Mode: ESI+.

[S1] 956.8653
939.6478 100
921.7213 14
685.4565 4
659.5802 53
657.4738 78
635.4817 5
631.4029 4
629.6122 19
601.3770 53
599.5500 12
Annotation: Ion formula probably C61H114NO6+. Much of the strong signal is not assigned to this ion. RT = 1509 s

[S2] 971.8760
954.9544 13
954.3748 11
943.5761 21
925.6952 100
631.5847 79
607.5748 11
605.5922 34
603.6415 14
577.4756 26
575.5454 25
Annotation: Ion formula probably C61H115N2O6+. This ion alone may not settle the call. RT = 1509 s

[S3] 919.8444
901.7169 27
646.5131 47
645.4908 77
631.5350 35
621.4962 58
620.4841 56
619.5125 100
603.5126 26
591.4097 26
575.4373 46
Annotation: Ion formula probably C57H111N2O6+. This ion alone may not settle the call. Much of the strong signal is not assigned to this ion. RT = 1514 s

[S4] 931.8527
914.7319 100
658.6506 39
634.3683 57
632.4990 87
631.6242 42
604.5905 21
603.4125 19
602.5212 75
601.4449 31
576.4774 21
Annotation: Ion formula probably C59H112NO6+. The selected precursor is its M+1 isotope peak. RT = 1522 s

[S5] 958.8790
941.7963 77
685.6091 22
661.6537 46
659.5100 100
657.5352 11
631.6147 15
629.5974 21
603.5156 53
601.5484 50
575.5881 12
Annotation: Ion formula probably C61H116NO6+. Much of the strong signal is not assigned to this ion. RT = 1536 s

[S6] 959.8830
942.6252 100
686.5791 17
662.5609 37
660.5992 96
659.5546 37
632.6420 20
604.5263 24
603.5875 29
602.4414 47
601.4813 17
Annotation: Ion formula probably C61H116NO6+. The selected precursor is its M+1 isotope peak. RT = 1537 s

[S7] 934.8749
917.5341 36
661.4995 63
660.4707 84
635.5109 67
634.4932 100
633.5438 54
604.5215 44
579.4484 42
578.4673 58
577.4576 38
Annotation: Ion formula probably C59H114NO6+. The selected precursor is its M+2 isotope peak. RT = 1548 s

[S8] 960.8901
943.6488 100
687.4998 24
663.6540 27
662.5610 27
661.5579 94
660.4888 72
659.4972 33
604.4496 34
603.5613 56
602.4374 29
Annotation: Ion formula probably C61H118NO6+. This scan alone may not settle the call. Much of the strong signal is not assigned to this ion. RT = 1558 s

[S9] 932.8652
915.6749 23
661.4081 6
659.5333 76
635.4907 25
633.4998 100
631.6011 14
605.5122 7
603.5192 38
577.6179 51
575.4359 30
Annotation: Ion formula probably C59H114NO6+. Much of the strong signal is not assigned to this ion. RT = 1561 s

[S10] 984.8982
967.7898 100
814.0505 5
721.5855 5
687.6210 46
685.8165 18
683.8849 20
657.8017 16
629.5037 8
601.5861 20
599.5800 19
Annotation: Ion formula probably C63H118NO6+. RT = 1573 s

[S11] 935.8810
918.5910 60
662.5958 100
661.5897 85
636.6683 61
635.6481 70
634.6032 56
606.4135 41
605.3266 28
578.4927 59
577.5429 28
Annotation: Ion formula probably C59H116NO6+. The selected precursor is its M+1 isotope peak. RT = 1578 s

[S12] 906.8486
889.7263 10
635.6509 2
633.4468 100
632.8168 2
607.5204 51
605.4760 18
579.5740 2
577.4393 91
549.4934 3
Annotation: Ion formula probably C57H112NO6+. This scan alone may not settle the call. Much of the strong signal is not assigned to this ion. RT = 1580 s

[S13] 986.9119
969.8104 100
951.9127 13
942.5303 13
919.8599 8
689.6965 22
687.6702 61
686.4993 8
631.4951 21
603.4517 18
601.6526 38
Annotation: Ion formula probably C63H120NO6+. This scan alone may not settle the call. Much of the strong signal is not assigned to this ion. RT = 1583 s

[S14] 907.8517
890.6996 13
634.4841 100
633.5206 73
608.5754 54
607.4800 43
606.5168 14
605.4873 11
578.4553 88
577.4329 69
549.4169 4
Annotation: Ion formula probably C56H111N2O6+. This ion alone may not settle the call. Much of the strong signal is not assigned to this ion. RT = 1590 s

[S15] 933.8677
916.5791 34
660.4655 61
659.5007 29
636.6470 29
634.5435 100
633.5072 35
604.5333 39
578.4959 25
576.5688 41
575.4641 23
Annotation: Ion formula probably C59H114NO6+. The selected precursor is its M+1 isotope peak. RT = 1591 s

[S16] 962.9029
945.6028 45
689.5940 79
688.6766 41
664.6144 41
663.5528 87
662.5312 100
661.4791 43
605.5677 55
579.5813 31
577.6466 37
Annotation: Ion formula probably C61H118NO6+. The selected precursor is its M+2 isotope peak. RT = 1602 s

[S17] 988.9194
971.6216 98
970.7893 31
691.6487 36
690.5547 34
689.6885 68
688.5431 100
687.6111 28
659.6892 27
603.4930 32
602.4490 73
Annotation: Ion formula probably C63H122NO6+. This scan alone may not settle the call. Much of the strong signal is not assigned to this ion. RT = 1609 s

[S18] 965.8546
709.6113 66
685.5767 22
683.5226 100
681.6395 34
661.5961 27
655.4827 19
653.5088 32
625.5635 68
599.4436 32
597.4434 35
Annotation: Likely formula C63H112O6 ([M+H]+, ion C63H113O6+). RT = 1625 s

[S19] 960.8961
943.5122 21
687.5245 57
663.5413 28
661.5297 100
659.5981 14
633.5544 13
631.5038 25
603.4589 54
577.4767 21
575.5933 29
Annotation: Ion formula probably C61H118NO6+. Much of the strong signal is not assigned to this ion. RT = 1627 s

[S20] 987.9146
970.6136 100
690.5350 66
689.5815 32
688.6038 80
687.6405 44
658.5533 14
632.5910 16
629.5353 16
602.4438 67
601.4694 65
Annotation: Ion formula probably C63H120NO6+. The selected precursor is its M+1 isotope peak. RT = 1633 s

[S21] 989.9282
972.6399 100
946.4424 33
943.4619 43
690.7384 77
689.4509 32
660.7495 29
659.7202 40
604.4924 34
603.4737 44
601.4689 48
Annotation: Ion formula probably C63H122NO6+. The selected precursor is its M+1 isotope peak. RT = 1640 s

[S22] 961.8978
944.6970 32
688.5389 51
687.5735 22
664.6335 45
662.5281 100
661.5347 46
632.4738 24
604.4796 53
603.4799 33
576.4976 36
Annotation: Ion formula probably C61H118NO6+. The selected precursor is its M+1 isotope peak. RT = 1643 s

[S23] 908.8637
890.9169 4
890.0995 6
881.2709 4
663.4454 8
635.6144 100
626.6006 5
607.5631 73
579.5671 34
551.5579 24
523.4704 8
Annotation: The ion is C57H114NO6+. RT = 1650 s

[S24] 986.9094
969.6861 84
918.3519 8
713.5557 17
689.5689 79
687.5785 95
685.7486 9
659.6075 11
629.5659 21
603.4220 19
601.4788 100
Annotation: Ion formula probably C63H120NO6+. Much of the strong signal is not assigned to this ion. RT = 1655 s

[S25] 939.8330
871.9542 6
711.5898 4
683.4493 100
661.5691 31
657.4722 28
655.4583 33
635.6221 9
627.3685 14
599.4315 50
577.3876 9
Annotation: Ion formula probably C61H111O6+. This ion alone may not settle the call. Much of the strong signal is not assigned to this ion. RT = 1657 s

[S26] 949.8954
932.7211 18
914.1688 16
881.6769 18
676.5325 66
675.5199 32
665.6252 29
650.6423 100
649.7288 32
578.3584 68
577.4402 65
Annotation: Ion formula probably C60H118NO6+. The selected precursor is its M+1 isotope peak. RT = 1662 s

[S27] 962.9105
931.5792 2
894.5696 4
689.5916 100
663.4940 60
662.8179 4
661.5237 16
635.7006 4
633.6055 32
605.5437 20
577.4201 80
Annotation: Ion formula probably C61H120NO6+. Much of the strong signal is not assigned to this ion. RT = 1675 s

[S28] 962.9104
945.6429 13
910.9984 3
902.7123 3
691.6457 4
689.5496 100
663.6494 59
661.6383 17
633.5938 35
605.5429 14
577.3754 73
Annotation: Ion formula probably C61H120NO6+. Much of the strong signal is not assigned to this ion. RT = 1680 s

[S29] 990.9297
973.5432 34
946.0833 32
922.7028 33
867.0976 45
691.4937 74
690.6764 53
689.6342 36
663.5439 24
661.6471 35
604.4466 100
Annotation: Ion formula probably C63H122NO6+. The selected precursor is its M+2 isotope peak. RT = 1683 s

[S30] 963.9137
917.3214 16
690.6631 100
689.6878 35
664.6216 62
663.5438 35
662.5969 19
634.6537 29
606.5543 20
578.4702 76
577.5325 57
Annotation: Ion formula probably C61H120NO6+. The selected precursor is its M+1 isotope peak. RT = 1686 s

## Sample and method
Organism or sample type: Mus musculus
Instrument: LTQ-FT Thermo Scientific
Run details: material: hepatocyte lipid droplets; method: TG positive mode LC-MS, LTQ ion trap; treatment: fed normal chow diet; genotype: wild type
Data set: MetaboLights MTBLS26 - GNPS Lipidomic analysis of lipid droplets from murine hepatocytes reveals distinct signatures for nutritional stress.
Keywords: murine
